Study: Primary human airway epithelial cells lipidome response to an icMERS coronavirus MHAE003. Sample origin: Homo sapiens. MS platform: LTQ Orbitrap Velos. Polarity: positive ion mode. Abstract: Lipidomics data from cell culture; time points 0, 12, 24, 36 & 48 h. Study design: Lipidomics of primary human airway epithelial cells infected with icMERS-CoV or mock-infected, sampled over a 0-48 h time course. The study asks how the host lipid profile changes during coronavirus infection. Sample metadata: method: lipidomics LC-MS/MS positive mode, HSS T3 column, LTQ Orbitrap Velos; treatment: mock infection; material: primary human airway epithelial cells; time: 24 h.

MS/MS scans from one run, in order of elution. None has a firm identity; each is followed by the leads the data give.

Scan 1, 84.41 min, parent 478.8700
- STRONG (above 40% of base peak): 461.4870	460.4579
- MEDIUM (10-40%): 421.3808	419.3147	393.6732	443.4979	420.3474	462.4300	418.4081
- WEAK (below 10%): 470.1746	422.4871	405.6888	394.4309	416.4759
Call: Likely inorganic or metal-containing ion. A better scan would help confirm this.

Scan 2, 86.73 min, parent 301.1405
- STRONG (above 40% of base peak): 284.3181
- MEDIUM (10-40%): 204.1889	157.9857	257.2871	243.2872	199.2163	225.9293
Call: Ion formula probably C16H22NaO4+.

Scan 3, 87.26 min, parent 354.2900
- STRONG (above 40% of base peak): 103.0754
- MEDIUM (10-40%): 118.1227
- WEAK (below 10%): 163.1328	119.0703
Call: Small ions: 119.0703 C5H11O3+, 118.1227 C6H16NO+. No confident formula. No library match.
